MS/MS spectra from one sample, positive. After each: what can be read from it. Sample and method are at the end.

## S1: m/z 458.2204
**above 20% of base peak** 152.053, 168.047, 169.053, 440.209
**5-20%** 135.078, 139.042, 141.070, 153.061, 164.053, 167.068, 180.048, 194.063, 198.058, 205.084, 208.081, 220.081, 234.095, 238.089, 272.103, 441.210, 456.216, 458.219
Precursor loses H2O to 440.209. Small ions: 141.070 C11H9+. Tentative formulas, best first: C20H37NNaO7S+ (88% of fragment height). RT 3.1 min.

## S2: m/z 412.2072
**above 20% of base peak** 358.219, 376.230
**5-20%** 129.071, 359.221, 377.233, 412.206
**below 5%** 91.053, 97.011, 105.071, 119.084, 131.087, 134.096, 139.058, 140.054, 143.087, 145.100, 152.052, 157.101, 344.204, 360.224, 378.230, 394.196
Precursor loses HCl to 376.230. Small ions: 129.071 C10H9+. RT 3.4 min.

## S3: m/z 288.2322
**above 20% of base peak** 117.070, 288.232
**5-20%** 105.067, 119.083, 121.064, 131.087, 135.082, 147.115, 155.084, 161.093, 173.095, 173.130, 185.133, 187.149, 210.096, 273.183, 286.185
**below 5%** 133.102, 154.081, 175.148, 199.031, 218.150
Best ion formula, uncertain: C19H30NO+. RT 3.7 min.

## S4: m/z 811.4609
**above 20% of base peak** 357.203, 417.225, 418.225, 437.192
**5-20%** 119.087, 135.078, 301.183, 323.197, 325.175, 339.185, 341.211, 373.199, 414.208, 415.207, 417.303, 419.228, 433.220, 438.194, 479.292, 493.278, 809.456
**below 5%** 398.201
Best ion formula, uncertain: C44H68NaO12+. RT 3.9 min.
Peak formulas, by exact mass: 135.078 = C7H12NaO+; 323.197 = C20H28NaO2+; 325.175 = C19H26NaO3+; 357.203 = C20H30NaO4+; 419.228 = C20H35O9+

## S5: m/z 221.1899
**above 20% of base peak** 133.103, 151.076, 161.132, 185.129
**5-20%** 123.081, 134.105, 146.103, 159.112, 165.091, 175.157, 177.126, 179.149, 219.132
Best ion formula, uncertain: C15H25O+. RT 3.9 min.

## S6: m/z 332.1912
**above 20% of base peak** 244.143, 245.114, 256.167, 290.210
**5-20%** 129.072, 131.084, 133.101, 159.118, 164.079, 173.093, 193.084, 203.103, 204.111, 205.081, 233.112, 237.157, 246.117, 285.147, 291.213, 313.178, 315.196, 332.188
Small ions: 159.118 C12H15+. RT 4.5 min.

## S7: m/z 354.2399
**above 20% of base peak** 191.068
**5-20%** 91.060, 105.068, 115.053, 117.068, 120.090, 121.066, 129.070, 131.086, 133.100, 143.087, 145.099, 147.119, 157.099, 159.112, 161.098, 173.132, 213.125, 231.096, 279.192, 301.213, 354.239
Small ions: 173.132 C13H17+, 131.086 C10H11+, 129.070 C10H9+. RT 5.5 min.

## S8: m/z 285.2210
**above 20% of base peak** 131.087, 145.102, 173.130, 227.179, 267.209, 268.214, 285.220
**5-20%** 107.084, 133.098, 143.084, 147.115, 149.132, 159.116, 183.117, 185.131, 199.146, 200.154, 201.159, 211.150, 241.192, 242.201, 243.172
The ion is C20H29O+. Another ion of the same compound would help confirm this. RT 5.6 min.

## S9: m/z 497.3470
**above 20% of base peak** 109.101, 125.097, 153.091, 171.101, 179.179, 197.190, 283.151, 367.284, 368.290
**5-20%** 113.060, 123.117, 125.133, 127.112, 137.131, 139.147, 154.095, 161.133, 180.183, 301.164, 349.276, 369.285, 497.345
Small ions: 161.133 C12H17+, 139.147 C10H19+, 125.133 C9H17+, 125.097 C8H13O+, 123.117 C9H15+, 113.060 C6H9O2+, 109.101 C8H13+. RT 5.8 min.

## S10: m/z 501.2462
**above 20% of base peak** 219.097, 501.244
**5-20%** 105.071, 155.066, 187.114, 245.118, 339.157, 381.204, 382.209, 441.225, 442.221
Best ion formula, uncertain: C26H38NaO8+. RT 6.2 min.
Peak formulas, by exact mass: 245.118 = C15H17O3+; 339.157 = C19H24NaO4+ (C7H14O4 lost); 382.209 = C22H31NaO4+•; 441.225 = C24H34NaO6+ (C2H4O2 lost); 501.244 = C26H38NaO8+ (precursor)

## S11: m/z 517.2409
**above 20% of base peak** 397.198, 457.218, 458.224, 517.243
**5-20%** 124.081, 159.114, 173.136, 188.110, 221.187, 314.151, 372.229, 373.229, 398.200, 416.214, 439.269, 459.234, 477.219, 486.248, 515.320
Best ion formula, uncertain: C26H38NaO9+. RT 6.6 min.
Peak formulas, by exact mass: 221.187 = C13H26NaO+; 397.198 = C22H30NaO5+ (C4H8O4 lost); 457.218 = C24H34NaO7+ (C2H4O2 lost); 459.234 = C24H36NaO7+ (C2H2O2 lost); 517.243 = C26H38NaO9+ (precursor)

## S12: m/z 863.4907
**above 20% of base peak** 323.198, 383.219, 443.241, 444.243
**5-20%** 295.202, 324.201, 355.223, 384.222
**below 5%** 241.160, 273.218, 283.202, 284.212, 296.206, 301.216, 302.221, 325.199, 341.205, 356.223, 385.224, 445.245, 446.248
Best ion formula, uncertain: C48H72NaO12+. RT 7.3 min.
Peak formulas, by exact mass: 295.202 = C19H28NaO+; 323.198 = C20H28NaO2+; 355.223 = C21H32NaO3+

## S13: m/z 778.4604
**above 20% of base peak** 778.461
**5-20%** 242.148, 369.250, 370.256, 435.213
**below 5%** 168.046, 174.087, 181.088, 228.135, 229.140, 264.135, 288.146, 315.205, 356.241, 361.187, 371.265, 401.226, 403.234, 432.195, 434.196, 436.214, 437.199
Small ions: 174.087 C6H12N3O3+. RT 8.8 min.

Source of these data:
Sample origin: Cyanobacteria
Mass spectrometer: maXis
Title: Cyanobacteria Plate 32 33 34
